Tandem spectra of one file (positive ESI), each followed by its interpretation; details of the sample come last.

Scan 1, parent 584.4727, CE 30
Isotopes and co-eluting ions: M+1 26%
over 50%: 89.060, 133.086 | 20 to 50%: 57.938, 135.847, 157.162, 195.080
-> Tentative composition C30H66NO9+. Estimated probability 0.69. It comes off at 1063 s.
Possible structures for C30H62O9 [M+NH4]+ (probability): 0.39 CCCCCCCCCCCCCCOCCOCCOCCOCCOCCOCCOCCOCCO | 0.04 CCCCCCCCOCCOCCOCCOCCOCCOCCOCCOCCOCCCCCC | 0.57 something else
Peaks: 89.060 C4H9O2+ | 133.086 C6H13O3+

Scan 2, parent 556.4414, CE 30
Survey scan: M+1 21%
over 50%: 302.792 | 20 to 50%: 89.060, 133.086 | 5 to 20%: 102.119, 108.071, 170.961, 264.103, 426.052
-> Tentative composition C28H62NO9+. Much of the strong signal is not assigned to this ion. It comes off at 1068 s.

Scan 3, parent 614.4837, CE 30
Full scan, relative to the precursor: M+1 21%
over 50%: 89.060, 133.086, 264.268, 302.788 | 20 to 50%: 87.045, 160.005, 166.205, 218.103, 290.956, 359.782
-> No confident match or formula. It comes off at 1065 s.

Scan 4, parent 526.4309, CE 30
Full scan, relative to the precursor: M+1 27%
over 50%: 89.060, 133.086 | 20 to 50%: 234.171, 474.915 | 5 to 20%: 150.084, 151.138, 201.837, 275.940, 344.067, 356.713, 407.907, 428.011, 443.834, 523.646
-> Not annotated. It comes off at 1064 s.

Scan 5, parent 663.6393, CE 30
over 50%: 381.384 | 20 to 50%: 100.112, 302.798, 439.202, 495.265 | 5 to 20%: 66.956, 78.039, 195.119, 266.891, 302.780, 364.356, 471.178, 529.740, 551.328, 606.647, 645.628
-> Tentative composition C42H83N2O3+. Another ion of the same compound would help confirm this. Estimated probability 0.88. The spectrum may be mixed. It comes off at 1066 s.
Peaks: 100.112 C6H14N+ | 381.384 C24H49N2O+

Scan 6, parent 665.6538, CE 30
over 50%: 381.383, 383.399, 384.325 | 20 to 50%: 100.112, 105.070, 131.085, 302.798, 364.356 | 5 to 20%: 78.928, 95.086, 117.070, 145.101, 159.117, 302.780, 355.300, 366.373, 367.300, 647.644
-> Tentative composition C42H85N2O3+. The spectrum may be mixed. It comes off at 1062 s.

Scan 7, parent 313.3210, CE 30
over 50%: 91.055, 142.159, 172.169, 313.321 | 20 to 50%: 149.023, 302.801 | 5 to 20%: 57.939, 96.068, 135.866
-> C19H41N2O+; most likely C19H40N2O as [M+H]+. No structure assigned. Class: Carboxylic acids and derivatives. Estimated probability 0.85. The spectrum may be mixed. It comes off at 1062 s.
Peaks: 91.055 C7H7+ | 142.159 C9H20N+ | 172.169 C10H22NO+ | 313.321 precursor

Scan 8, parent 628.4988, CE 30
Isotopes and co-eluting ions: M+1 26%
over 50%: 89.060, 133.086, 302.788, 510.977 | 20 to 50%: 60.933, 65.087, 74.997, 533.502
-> Tentative composition C32H70NO10+. It comes off at 1064 s.

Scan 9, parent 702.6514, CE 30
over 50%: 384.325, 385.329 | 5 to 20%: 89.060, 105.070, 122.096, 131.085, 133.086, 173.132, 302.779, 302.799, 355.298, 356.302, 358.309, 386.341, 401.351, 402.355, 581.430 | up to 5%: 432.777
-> Unassigned. The spectrum may be mixed. It comes off at 1066 s.

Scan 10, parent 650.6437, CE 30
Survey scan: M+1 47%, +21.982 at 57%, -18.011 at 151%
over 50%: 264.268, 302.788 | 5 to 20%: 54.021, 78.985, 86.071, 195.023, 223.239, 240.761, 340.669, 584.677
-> Tentative composition C42H84NO3+. Much of the strong signal is not assigned to this ion. It comes off at 1064 s.

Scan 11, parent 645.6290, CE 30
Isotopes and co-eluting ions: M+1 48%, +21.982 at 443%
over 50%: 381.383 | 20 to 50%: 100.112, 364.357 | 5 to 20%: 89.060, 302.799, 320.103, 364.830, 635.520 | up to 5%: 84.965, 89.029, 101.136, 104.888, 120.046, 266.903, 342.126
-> No confident match or formula. It comes off at 1068 s.

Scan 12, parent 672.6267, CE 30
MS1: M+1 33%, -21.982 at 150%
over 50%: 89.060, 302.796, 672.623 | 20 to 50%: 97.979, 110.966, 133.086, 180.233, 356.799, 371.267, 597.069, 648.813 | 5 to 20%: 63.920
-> Unknown. It comes off at 1065 s.

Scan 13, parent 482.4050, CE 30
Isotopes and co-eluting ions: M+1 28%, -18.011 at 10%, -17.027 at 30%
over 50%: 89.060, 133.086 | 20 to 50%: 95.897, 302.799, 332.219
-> Not annotated. It comes off at 1065 s.

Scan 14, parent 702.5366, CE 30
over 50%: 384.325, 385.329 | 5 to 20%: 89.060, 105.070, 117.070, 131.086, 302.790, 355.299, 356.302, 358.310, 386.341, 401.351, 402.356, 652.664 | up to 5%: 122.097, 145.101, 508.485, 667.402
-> Not annotated. The spectrum may be mixed. It comes off at 1066 s.

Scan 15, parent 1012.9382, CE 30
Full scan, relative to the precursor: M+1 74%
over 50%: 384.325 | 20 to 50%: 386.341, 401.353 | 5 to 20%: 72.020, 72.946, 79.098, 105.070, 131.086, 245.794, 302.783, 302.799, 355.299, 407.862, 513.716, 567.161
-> Not annotated. It comes off at 1065 s.

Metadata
Acquired on: Thermo Q Exactive HF-X Orbitrap
Run details: run type: pooled QC; method: data-dependent MS2, positive mode; chromatography: Reversed phase; Thermo Accucore C30 (150 x 2.1mm,2.6um); material: Hep3B Cells
Study: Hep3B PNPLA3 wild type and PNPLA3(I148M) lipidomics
